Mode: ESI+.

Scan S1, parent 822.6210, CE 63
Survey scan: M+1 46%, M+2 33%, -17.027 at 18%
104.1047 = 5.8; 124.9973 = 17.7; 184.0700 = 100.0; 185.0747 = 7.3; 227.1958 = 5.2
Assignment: Best ion formula, uncertain: C48H87NO7P+. The selected precursor is its M+2 isotope peak. Retention time: 680 s.

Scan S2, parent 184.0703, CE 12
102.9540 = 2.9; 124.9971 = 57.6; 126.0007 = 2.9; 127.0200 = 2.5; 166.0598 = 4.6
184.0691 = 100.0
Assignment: Mass differences fit C3H9N to 124.9971. Tentative formulas, best first: C7H10N3O3+ (55% of fragment height). Top candidate: [M+H]+ of C7H9N3O3. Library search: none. Retention time: 697 s.

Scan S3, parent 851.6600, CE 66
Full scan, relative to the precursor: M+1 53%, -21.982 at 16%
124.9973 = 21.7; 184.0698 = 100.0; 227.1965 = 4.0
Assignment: Best ion formula, uncertain: C50H93NO7P+. The selected precursor is its M+1 isotope peak. Retention time: 698 s.

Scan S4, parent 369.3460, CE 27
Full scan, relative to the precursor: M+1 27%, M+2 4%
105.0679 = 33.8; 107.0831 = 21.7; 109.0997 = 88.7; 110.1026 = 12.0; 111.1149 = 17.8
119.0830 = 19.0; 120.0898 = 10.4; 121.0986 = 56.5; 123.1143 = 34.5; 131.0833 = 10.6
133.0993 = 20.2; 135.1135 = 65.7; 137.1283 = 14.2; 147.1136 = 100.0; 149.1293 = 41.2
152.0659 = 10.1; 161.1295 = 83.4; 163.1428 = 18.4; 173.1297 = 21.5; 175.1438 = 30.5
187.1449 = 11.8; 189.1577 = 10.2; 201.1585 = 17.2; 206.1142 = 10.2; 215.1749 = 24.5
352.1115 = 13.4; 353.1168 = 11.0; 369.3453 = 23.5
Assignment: Fragments with one fitting formula: 163.1428 C7H19N2O2+, 133.0993 C10H13+, 109.0997 C8H13+. No confident formula. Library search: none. Retention time: 698 s.

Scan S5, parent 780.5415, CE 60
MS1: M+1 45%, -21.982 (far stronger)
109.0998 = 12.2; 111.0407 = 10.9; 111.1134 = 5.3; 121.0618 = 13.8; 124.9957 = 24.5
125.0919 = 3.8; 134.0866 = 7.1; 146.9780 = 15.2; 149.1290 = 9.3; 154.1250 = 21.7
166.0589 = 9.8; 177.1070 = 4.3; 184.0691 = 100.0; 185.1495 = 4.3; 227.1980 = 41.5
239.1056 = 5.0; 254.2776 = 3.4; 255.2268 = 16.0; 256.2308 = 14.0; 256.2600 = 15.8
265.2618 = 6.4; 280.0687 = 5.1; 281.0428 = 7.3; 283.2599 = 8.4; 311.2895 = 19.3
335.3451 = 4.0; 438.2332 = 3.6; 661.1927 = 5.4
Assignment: Best ion formula, uncertain: C42H80NNaO8P+. Another ion of the same compound would help confirm this. (p = 0.69). Retention time: 698 s.

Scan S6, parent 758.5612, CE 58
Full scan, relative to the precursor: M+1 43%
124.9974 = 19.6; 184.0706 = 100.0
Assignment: Best ion formula, uncertain: C42H81NO8P+. Likely class: Glycerophospholipids. (p = 0.89). Retention time: 701 s.

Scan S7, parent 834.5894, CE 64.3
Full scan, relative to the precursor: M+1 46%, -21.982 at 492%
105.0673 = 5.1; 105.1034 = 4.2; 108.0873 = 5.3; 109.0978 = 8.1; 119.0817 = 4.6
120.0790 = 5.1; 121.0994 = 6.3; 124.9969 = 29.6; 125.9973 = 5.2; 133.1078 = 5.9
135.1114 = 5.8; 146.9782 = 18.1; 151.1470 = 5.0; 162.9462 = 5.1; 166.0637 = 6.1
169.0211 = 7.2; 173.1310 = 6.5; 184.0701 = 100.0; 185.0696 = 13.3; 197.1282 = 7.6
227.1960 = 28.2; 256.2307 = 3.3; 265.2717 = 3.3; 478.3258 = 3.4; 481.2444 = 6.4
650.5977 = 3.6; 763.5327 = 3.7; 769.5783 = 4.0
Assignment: The ion is C48H85NO8P+. A better scan would help confirm this. Retention time: 702 s.

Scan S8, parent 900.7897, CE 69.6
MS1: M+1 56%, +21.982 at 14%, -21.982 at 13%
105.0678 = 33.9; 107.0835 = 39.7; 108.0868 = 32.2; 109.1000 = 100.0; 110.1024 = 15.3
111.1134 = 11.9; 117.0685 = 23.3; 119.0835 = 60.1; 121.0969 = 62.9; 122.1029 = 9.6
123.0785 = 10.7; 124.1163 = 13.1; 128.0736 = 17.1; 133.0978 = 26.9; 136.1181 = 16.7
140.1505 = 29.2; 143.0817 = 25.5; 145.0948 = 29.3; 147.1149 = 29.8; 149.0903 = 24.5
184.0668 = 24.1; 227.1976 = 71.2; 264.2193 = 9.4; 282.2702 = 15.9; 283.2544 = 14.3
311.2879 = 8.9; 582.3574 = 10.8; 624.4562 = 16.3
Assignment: The ion is C57H106NO6+. A better scan would help confirm this. Much of the strong signal is not assigned to this ion. Retention time: 704 s.

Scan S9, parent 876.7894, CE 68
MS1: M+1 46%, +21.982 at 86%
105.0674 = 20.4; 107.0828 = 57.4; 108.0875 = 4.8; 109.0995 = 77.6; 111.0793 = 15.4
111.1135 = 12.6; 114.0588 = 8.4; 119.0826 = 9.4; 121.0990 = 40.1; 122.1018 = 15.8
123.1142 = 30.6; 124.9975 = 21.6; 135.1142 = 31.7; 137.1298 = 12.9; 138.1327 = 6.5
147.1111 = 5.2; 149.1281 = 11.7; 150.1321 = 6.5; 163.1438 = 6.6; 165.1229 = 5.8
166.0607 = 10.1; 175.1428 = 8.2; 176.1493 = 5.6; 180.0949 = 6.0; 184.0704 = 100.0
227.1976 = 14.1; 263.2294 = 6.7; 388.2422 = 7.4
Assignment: Fragments with one fitting formula: 147.1111 C6H15N2O2+, 109.0995 C8H13+. No confident formula. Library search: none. Retention time: 704 s.

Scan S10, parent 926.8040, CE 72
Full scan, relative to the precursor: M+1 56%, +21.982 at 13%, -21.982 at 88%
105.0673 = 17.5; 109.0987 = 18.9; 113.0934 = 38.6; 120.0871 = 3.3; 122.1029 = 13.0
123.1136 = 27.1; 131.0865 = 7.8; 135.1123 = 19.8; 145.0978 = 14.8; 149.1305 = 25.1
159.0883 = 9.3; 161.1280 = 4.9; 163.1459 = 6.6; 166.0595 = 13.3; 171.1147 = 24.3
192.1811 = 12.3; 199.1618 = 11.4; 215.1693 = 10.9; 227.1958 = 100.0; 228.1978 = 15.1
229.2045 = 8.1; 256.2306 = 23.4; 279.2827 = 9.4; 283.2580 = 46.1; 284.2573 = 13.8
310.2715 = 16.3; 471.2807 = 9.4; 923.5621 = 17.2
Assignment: Best ion formula, uncertain: C59H108NO6+. A better scan would help confirm this. Much of the strong signal is not assigned to this ion. Retention time: 704 s.

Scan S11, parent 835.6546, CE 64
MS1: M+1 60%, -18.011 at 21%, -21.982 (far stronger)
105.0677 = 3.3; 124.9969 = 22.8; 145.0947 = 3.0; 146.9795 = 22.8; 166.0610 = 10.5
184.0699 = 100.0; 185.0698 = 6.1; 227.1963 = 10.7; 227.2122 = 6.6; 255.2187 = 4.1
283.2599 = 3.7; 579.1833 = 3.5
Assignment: Best ion formula, uncertain: C47H93N2NaO6P+. Another ion of the same compound would help confirm this. Retention time: 705 s.

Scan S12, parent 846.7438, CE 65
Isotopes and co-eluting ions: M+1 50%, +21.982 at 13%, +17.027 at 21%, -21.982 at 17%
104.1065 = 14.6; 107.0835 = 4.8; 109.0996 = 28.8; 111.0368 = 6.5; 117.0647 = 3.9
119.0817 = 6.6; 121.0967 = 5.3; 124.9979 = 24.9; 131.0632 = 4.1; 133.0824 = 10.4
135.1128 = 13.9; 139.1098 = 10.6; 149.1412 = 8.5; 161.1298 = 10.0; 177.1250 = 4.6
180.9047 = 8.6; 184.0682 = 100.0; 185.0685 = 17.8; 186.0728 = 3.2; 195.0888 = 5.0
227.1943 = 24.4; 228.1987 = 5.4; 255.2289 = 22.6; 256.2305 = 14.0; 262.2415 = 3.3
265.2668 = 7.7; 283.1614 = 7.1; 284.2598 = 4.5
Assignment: Best ion formula, uncertain: C53H100NO6+. A better scan would help confirm this. Much of the strong signal is not assigned to this ion. Retention time: 709 s.

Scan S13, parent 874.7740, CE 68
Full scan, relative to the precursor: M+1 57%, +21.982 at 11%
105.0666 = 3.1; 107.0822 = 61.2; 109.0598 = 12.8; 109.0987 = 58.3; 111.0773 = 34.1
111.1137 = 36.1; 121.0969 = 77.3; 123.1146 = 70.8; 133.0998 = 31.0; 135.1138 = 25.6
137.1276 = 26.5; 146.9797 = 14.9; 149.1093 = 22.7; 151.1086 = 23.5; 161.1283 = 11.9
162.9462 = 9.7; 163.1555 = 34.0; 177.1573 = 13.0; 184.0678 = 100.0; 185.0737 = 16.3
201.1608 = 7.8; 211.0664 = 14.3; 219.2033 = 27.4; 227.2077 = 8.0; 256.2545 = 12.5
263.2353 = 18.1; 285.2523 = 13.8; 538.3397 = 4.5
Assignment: The ion is C55H104NO6+. A better scan would help confirm this. Much of the strong signal is not assigned to this ion. Retention time: 710 s.

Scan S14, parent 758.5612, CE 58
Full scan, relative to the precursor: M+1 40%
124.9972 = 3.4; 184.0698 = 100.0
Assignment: The ion is C42H81NO8P+. A better scan would help confirm this. Retention time: 710 s.

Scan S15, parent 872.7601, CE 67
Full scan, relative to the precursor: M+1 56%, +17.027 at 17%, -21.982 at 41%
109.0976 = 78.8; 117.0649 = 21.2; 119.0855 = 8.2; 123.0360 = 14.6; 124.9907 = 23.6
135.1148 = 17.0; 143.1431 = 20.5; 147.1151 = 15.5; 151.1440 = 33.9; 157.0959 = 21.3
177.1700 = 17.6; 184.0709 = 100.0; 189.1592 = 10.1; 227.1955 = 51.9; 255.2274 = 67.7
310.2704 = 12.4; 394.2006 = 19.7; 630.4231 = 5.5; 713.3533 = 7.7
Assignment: Fragments with one fitting formula: 147.1151 C11H15+, 135.1148 C10H15+, 117.0649 C4H9N2O2+. No confident formula. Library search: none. Retention time: 711 s.

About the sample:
Source: Homo sapiens
Mass spectrometer: Agilent 6550 QTOF
Method: RPLC positive mode
Material: follicular fluid
Clinical group: unexplained infertility
Sample: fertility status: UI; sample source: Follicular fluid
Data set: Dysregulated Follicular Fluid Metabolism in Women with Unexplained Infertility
